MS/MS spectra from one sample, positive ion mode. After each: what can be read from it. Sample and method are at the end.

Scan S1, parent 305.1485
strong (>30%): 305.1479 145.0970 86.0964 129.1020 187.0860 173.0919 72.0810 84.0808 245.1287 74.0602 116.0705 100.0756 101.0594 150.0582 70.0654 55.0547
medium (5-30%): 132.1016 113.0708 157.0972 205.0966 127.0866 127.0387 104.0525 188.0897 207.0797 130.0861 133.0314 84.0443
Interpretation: The ion is C16H21N2O4+. A better scan would help confirm this. (p = 0.92). Retention 1.1 min.
Peaks:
- 55.0547 = C4H7+
- 70.0654 = C4H8N+
- 72.0810 = C4H10N+
- 74.0602 = C3H8NO+
- 84.0443 = C4H6NO+
- 84.0808 = C5H10N+
- 86.0964 = C5H12N+
- 100.0756 = C5H10NO+
- 101.0594 = C5H9O2+
- 113.0708 = C5H9N2O+
- 116.0705 = C5H10NO2+
- 127.0387 = C6H7O3+
- 127.0866 = C6H11N2O+
- 129.1020 = C6H13N2O+
- 132.1016 = C6H14NO2+
- 145.0970 = C6H13N2O2+
- 157.0972 = C7H13N2O2+
- 173.0919 = C7H13N2O3+
- 187.0860 = C11H11N2O+
- 205.0966 = C11H13N2O2+
- 207.0797 = C15H11O+ (loss of CH10N2O3)
- 245.1287 = C14H17N2O2+ (loss of C2H4O2)
- 305.1479 = C16H21N2O4+ precursor

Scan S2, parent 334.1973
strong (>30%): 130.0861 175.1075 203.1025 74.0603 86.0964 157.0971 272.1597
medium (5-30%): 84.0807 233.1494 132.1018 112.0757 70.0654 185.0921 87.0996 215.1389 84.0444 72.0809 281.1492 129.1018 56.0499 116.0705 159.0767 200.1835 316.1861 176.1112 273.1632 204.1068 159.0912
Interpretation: Tentatively Thr-Thr-Leu, CC(C)CC(NC(=O)C(NC(=O)C(N)C(C)O)C(C)O)C(=O)O or a related isomer (C14H27N3O6, [M+H]+). (p = 0.51). Retention 1.1 min.
Possible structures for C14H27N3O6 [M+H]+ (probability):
- 0.15 Thr-Thr-Leu, CC(C)CC(NC(=O)C(NC(=O)C(N)C(C)O)C(C)O)C(=O)O
- 0.11 Thr-Thr-Ile, CCC(C)C(NC(=O)C(NC(=O)C(N)C(C)O)C(C)O)C(=O)O
- 0.74 not listed
Peaks:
- 56.0499 = C3H6N+
- 70.0654 = C4H8N+
- 72.0809 = C4H10N+
- 74.0603 = C3H8NO+
- 84.0444 = C4H6NO+
- 84.0807 = C5H10N+
- 86.0964 = C5H12N+
- 112.0757 = C6H10NO+
- 116.0705 = C5H10NO2+
- 129.1018 = C6H13N2O+
- 132.1018 = C6H14NO2+
- 157.0971 = C7H13N2O2+
- 159.0767 = C6H11N2O3+
- 159.0912 = C10H11N2+
- 175.1075 = C7H15N2O3+
- 185.0921 = C8H13N2O3+
- 203.1025 = C8H15N2O4+
- 215.1389 = C10H19N2O3+
- 233.1494 = C10H21N2O4+
- 272.1597 = C12H22N3O4+ (loss of C2H6O2)
- 281.1492 = C14H21N2O4+ (loss of 2 H2O + NH3)
- 316.1861 = C14H26N3O5+ (loss of H2O)

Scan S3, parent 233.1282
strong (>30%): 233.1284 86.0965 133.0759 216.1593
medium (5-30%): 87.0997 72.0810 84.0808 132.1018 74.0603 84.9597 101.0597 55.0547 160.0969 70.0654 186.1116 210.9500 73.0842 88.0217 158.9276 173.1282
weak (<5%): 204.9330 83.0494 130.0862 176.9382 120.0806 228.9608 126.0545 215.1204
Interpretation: Ion formula probably C13H17N2O2+. (p = 0.79). Retention 1.0 min.
Peaks:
- 55.0547 = C4H7+
- 70.0654 = C4H8N+
- 72.0810 = C4H10N+
- 74.0603 = C3H8NO+
- 83.0494 = C5H7O+
- 84.0808 = C5H10N+
- 86.0965 = C5H12N+
- 101.0597 = C5H9O2+
- 120.0806 = C8H10N+
- 133.0759 = C8H9N2+
- 233.1284 = C13H17N2O2+ precursor

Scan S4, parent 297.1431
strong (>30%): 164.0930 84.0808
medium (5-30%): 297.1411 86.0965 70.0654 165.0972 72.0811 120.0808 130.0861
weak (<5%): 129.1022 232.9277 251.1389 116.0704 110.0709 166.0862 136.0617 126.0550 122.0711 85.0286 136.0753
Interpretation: Ion formula probably C14H21N2O5+. A better scan would help confirm this. Retention 1.0 min.

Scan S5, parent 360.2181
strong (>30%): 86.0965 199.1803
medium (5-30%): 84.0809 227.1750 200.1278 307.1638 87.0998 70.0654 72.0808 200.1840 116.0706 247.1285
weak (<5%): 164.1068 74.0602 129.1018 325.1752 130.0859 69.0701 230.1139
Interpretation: By mass alone: 116.0706 C5H10NO2+, 86.0965 C5H12N+, 84.0809 C5H10N+, 72.0808 C4H10N+, 70.0654 C4H8N+. Formula: undetermined. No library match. Retention 1.1 min.

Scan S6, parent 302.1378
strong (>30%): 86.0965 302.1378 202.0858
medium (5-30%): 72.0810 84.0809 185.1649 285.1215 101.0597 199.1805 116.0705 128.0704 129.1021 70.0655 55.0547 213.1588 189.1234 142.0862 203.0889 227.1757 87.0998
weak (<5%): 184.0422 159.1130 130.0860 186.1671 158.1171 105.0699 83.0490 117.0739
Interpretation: Ion formula probably C17H20NO4+. This ion alone may not settle the call. (p = 0.72). Retention 1.1 min.
Peaks:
- 55.0547 = C4H7+
- 70.0655 = C4H8N+
- 72.0810 = C4H10N+
- 84.0809 = C5H10N+
- 86.0965 = C5H12N+
- 101.0597 = C5H9O2+
- 116.0705 = C5H10NO2+
- 128.0704 = C6H10NO2+
- 142.0862 = C7H12NO2+
- 202.0858 = C12H12NO2+
- 302.1378 = C17H20NO4+ precursor

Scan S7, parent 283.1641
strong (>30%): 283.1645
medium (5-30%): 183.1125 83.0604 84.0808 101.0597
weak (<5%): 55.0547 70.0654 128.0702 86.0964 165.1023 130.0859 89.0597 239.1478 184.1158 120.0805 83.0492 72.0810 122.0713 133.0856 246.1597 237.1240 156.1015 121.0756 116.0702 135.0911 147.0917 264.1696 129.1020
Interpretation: Ion formula probably C14H23N2O4+. A better scan would help confirm this. (p = 0.81). Retention 1.0 min.
Peaks:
- 55.0547 = C4H7+
- 70.0654 = C4H8N+
- 72.0810 = C4H10N+
- 83.0492 = C5H7O+
- 83.0604 = C4H7N2+
- 84.0808 = C5H10N+
- 86.0964 = C5H12N+
- 101.0597 = C5H9O2+
- 116.0702 = C5H10NO2+
- 120.0805 = C8H10N+
- 121.0756 = C7H9N2+
- 128.0702 = C6H10NO2+
- 156.1015 = C8H14NO2+
- 165.1023 = C9H13N2O+
- 183.1125 = C9H15N2O2+
- 237.1240 = C12H17N2O3+ (loss of C2H6O)
- 283.1645 = C14H23N2O4+ precursor

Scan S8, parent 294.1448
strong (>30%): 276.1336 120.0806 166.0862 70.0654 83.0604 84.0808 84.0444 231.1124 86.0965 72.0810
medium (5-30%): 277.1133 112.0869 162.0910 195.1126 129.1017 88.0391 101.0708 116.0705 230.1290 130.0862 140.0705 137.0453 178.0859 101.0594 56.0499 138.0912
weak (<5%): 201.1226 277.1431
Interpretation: Tentatively Gln-Phe, NC(=O)CCC(N)C(=O)NC(Cc1ccccc1)C(=O)O or a related isomer (C14H19N3O4, [M+H]+). (p = 0.67). Retention 1.0 min.
Possible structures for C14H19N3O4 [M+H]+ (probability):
- 0.67 Gln-Phe, NC(=O)CCC(N)C(=O)NC(Cc1ccccc1)C(=O)O
- 0.33 not listed
Peaks:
- 56.0499 = C3H6N+
- 70.0654 = C4H8N+
- 72.0810 = C4H10N+
- 83.0604 = C4H7N2+
- 84.0444 = C4H6NO+
- 84.0808 = C5H10N+
- 86.0965 = C5H12N+
- 88.0391 = C3H6NO2+
- 101.0594 = C5H9O2+
- 101.0708 = C4H9N2O+
- 112.0869 = C5H10N3+
- 116.0705 = C5H10NO2+
- 120.0806 = C8H10N+
- 129.1017 = C6H13N2O+
- 138.0912 = C8H12NO+
- 140.0705 = C7H10NO2+
- 162.0910 = C10H12NO+
- 166.0862 = C9H12NO2+
- 178.0859 = C10H12NO2+
- 195.1126 = C10H15N2O2+ (loss of C4H5NO2)
- 201.1226 = C9H17N2O3+ (loss of C5H3NO)
- 230.1290 = C13H16N3O+ (loss of CH2O2 + H2O)
- 231.1124 = C13H15N2O2+ (loss of CH5NO2)
- 276.1336 = C14H18N3O3+ (loss of H2O)

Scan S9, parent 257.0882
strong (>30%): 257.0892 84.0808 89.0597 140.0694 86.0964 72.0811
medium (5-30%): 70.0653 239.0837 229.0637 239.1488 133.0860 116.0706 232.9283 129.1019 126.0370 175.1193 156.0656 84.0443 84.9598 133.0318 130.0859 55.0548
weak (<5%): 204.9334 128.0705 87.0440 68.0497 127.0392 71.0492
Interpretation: Mass differences fit C2H8NO4P to 116.0706. By mass alone: 116.0706 C5H10NO2+, 89.0597 C4H9O2+, 87.0440 C4H7O2+, 86.0964 C5H12N+, 84.0808 C5H10N+, 84.0443 C4H6NO+, 72.0811 C4H10N+, 70.0653 C4H8N+, 68.0497 C4H6N+, 55.0548 C4H7+. Candidate ion formulas, none certain: C9H13N4O5+, score 0.08. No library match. Retention 1.1 min.

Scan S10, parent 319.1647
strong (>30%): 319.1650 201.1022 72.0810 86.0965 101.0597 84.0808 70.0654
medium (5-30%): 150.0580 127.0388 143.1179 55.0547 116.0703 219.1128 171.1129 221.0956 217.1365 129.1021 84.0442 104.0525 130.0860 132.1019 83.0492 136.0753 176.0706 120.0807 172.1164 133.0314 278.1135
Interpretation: Ion formula probably C17H23N2O4+. (p = 0.74). Retention 1.1 min.
Peaks:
- 55.0547 = C4H7+
- 70.0654 = C4H8N+
- 72.0810 = C4H10N+
- 83.0492 = C5H7O+
- 84.0442 = C4H6NO+
- 84.0808 = C5H10N+
- 86.0965 = C5H12N+
- 101.0597 = C5H9O2+
- 116.0703 = C5H10NO2+
- 120.0807 = C8H10N+
- 127.0388 = C6H7O3+
- 129.1021 = C6H13N2O+
- 132.1019 = C6H14NO2+
- 136.0753 = C8H10NO+
- 143.1179 = C7H15N2O+
- 171.1129 = C8H15N2O2+
- 176.0706 = C10H10NO2+
- 201.1022 = C12H13N2O+
- 219.1128 = C12H15N2O2+
- 221.0956 = C16H13O+ (loss of CH10N2O3)
- 319.1650 = C17H23N2O4+ precursor

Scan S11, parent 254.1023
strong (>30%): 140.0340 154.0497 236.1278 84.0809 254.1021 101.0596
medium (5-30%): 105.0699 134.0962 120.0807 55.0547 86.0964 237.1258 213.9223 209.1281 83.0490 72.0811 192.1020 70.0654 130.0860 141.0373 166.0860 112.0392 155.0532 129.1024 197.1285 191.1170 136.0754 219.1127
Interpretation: C12H16NO5+; most likely C12H15NO5 as [M+H]+. No structure assigned. (p = 0.75). Retention 1.1 min.
Peaks:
- 55.0547 = C4H7+
- 70.0654 = C4H8N+
- 72.0811 = C4H10N+
- 83.0490 = C5H7O+
- 84.0809 = C5H10N+
- 86.0964 = C5H12N+
- 101.0596 = C5H9O2+
- 105.0699 = C8H9+
- 112.0392 = C5H6NO2+
- 120.0807 = C8H10N+
- 134.0962 = C9H12N+
- 136.0754 = C8H10NO+
- 140.0340 = C6H6NO3+
- 154.0497 = C7H8NO3+
- 166.0860 = C9H12NO2+ (loss of C3H4O3)
- 192.1020 = C11H14NO2+ (loss of CH2O3)
- 254.1021 = C12H16NO5+ precursor

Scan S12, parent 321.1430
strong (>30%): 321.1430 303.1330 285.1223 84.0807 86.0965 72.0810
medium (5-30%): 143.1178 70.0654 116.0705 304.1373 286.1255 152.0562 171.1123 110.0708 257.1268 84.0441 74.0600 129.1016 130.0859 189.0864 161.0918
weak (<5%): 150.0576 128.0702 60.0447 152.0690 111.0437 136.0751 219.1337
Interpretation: Tentatively Cc1ncc(CO)c(Cc2nc(C)c(O)c(CO)c2CO)c1O or a related isomer (C16H20N2O5, [M+H]+). (p = 0.50). Retention 1.0 min.
Possible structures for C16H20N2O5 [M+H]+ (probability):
- 0.33 Cc1ncc(CO)c(Cc2nc(C)c(O)c(CO)c2CO)c1O
- 0.13 CC1=C(O)C(=CO)C(CO)=CN1Cc1cnc(C)c(O)c1CO
- 0.08 Cc1ncc(CO)c(CO)c1Oc1c(C)ncc(CO)c1CO
- 0.04 Cc1ncc(Cc2nc(C)c(O)c(CO)c2CO)c(CO)c1O
- 0.03 Cc1ncc(COCc2c(CO)cnc(C)c2O)c(CO)c1O
- 0.39 not listed
Peaks:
- 60.0447 = C2H6NO+
- 70.0654 = C4H8N+
- 72.0810 = C4H10N+
- 74.0600 = C3H8NO+
- 84.0441 = C4H6NO+
- 84.0807 = C5H10N+
- 86.0965 = C5H12N+
- 111.0437 = C6H7O2+
- 116.0705 = C5H10NO2+
- 128.0702 = C6H10NO2+
- 129.1016 = C6H13N2O+
- 136.0751 = C8H10NO+
- 143.1178 = C7H15N2O+
- 152.0562 = C4H10NO5+
- 161.0918 = C6H13N2O3+
- 171.1123 = C8H15N2O2+
- 189.0864 = C7H13N2O4+
- 257.1268 = C15H17N2O2+ (loss of CH2O2 + H2O)
- 285.1223 = C16H17N2O3+ (loss of 2 H2O)
- 303.1330 = C16H19N2O4+ (loss of H2O)
- 321.1430 = C16H21N2O5+ precursor

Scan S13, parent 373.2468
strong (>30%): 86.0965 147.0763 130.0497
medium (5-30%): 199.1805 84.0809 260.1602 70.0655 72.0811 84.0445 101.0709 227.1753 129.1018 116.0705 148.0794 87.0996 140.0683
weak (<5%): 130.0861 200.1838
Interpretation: By mass alone: 130.0497 C5H8NO3+, 116.0705 C5H10NO2+, 101.0709 C4H9N2O+, 86.0965 C5H12N+, 84.0809 C5H10N+, 84.0445 C4H6NO+, 72.0811 C4H10N+, 70.0655 C4H8N+. Candidate ion formulas, none certain: C22H33N2O3+, score 0.25. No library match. Retention 1.0 min.

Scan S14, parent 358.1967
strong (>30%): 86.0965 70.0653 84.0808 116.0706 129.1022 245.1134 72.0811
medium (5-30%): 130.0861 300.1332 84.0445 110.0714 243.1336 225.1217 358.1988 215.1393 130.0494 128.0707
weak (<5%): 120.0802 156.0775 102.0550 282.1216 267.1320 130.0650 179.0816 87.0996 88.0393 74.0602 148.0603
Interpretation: Tentatively Ile-Pro-Glu, CCC(C)C(N)C(=O)N1CCCC1C(=O)NC(CCC(=O)O)C(=O)O or a related isomer (C16H27N3O6, [M+H]+). A better scan would help confirm this. (p = 0.52). Retention 1.1 min.
Possible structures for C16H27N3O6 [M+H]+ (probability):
- 0.11 Ile-Pro-Glu, CCC(C)C(N)C(=O)N1CCCC1C(=O)NC(CCC(=O)O)C(=O)O
- 0.08 Leu-Pro-Glu, CC(C)CC(N)C(=O)N1CCCC1C(=O)NC(CCC(=O)O)C(=O)O
- 0.81 not listed
Peaks:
- 70.0653 = C4H8N+
- 72.0811 = C4H10N+
- 84.0445 = C4H6NO+
- 84.0808 = C5H10N+
- 86.0965 = C5H12N+
- 102.0550 = C4H8NO2+
- 110.0714 = C5H8N3+
- 116.0706 = C5H10NO2+
- 120.0802 = C8H10N+
- 128.0707 = C6H10NO2+
- 129.1022 = C6H13N2O+
- 130.0494 = C5H8NO3+
- 130.0650 = C9H8N+
- 156.0775 = C6H10N3O2+
- 215.1393 = C10H19N2O3+
- 225.1217 = C11H17N2O3+
- 243.1336 = C11H19N2O4+
- 245.1134 = C10H17N2O5+
- 267.1320 = C13H19N2O4+ (loss of C3H9NO2)
- 300.1332 = C13H20N2O6+•
- 358.1988 = C16H28N3O6+ precursor

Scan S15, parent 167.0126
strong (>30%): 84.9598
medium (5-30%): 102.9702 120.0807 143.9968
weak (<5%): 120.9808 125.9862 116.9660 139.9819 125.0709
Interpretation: Likely calcium adduct ion: CaC5H7N2O2+. (p = 0.86). Retention 1.0 min.

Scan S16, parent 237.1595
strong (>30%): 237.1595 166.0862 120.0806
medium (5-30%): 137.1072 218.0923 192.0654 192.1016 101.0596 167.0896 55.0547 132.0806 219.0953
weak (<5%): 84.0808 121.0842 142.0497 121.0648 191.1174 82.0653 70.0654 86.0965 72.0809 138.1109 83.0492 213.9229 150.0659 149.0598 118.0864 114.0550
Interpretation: C13H21N2O2+; most likely C13H20N2O2 as [M+H]+. No structure assigned. A better scan would help confirm this. (p = 0.91). Retention 1.0 min.
Possible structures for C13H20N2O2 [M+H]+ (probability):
- 0.17 N-(4-aminobutyl)-3-(2-hydroxyphenyl)propanamide, NCCCCNC(=O)CCc1ccccc1O
- 0.16 N-(4-aminobutyl)-3-(4-hydroxyphenyl)propanimidic acid, NCCCCNC(=O)CCc1ccc(O)cc1
- 0.67 not listed
Peaks:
- 55.0547 = C4H7+
- 70.0654 = C4H8N+
- 72.0809 = C4H10N+
- 82.0653 = C5H8N+
- 83.0492 = C5H7O+
- 84.0808 = C5H10N+
- 86.0965 = C5H12N+
- 101.0596 = C5H9O2+
- 120.0806 = C8H10N+
- 121.0648 = C8H9O+
- 132.0806 = C9H10N+
- 137.1072 = C8H13N2+
- 166.0862 = C9H12NO2+ (loss of C4H9N)
- 191.1174 = C11H15N2O+ (loss of C2H6O)
- 192.1016 = C11H14NO2+ (loss of C2H7N)
- 237.1595 = C13H21N2O2+ precursor

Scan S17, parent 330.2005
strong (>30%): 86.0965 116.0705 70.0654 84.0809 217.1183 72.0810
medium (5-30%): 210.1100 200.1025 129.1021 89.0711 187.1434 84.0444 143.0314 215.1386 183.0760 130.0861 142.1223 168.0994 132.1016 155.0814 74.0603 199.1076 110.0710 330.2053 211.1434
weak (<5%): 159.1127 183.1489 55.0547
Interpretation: Tentatively Ile-Thr-Pro, CCC(C)C(N)C(=O)NC(C(=O)N1CCCC1C(=O)O)C(C)O or a related isomer (C15H27N3O5, [M+H]+). (p = 0.51). Retention 1.0 min.
Possible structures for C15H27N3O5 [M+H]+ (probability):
- 0.10 Ile-Thr-Pro, CCC(C)C(N)C(=O)NC(C(=O)N1CCCC1C(=O)O)C(C)O
- 0.07 Leu-Thr-Pro, CC(C)CC(N)C(=O)NC(C(=O)N1CCCC1C(=O)O)C(C)O
- 0.83 not listed
Peaks:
- 55.0547 = C4H7+
- 70.0654 = C4H8N+
- 72.0810 = C4H10N+
- 74.0603 = C3H8NO+
- 84.0444 = C4H6NO+
- 84.0809 = C5H10N+
- 86.0965 = C5H12N+
- 89.0711 = C3H9N2O+
- 110.0710 = C5H8N3+
- 116.0705 = C5H10NO2+
- 129.1021 = C6H13N2O+
- 132.1016 = C6H14NO2+
- 142.1223 = C8H16NO+
- 143.0314 = C4H5N3O3+•
- 155.0814 = C7H11N2O2+
- 159.1127 = C7H15N2O2+
- 183.0760 = C8H11N2O3+
- 183.1489 = C10H19N2O+
- 187.1434 = C9H19N2O2+
- 199.1076 = C9H15N2O3+
- 200.1025 = C8H14N3O3+
- 211.1434 = C11H19N2O2+
- 215.1386 = C10H19N2O3+
- 217.1183 = C9H17N2O4+
- 330.2053 = C15H28N3O5+ precursor

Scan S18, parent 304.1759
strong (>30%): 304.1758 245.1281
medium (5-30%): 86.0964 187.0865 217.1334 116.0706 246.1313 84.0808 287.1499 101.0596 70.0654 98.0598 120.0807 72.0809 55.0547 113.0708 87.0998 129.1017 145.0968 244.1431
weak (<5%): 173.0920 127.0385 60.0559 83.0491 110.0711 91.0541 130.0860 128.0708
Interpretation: Likely N=C(N)NCCCC1NC(=O)C(Cc2ccccc2)NC1=O or a close isomer (C15H21N5O2, [M+H]+). Likely class: Carboxylic acids and derivatives. (p = 0.72). Retention 1.0 min.
Possible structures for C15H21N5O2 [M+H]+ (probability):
- 0.72 N=C(N)NCCCC1NC(=O)C(Cc2ccccc2)NC1=O
- 0.28 not listed
Peaks:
- 55.0547 = C4H7+
- 70.0654 = C4H8N+
- 72.0809 = C4H10N+
- 83.0491 = C5H7O+
- 84.0808 = C5H10N+
- 86.0964 = C5H12N+
- 91.0541 = C7H7+
- 98.0598 = C5H8NO+
- 101.0596 = C5H9O2+
- 110.0711 = C5H8N3+
- 113.0708 = C5H9N2O+
- 116.0706 = C5H10NO2+
- 120.0807 = C8H10N+
- 129.1017 = C6H13N2O+
- 145.0968 = C6H13N2O2+
- 187.0865 = C11H11N2O+
- 217.1334 = C13H17N2O+ (loss of C2H5N3O)
- 244.1431 = C14H18N3O+ (loss of CH4N2O)
- 245.1281 = C14H17N2O2+ (loss of CH5N3)
- 287.1499 = C15H19N4O2+ (loss of NH3)
- 304.1758 = C15H22N5O2+ precursor

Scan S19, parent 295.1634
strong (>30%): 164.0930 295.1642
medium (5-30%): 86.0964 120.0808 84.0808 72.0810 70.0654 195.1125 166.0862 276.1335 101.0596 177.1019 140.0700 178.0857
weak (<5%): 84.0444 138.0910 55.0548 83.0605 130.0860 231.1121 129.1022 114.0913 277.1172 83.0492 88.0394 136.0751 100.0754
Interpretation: The ion is C15H23N2O4+. A better scan would help confirm this. Retention 1.0 min.

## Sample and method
Sample origin: Mus musculus
MS platform: Q Exactive
Study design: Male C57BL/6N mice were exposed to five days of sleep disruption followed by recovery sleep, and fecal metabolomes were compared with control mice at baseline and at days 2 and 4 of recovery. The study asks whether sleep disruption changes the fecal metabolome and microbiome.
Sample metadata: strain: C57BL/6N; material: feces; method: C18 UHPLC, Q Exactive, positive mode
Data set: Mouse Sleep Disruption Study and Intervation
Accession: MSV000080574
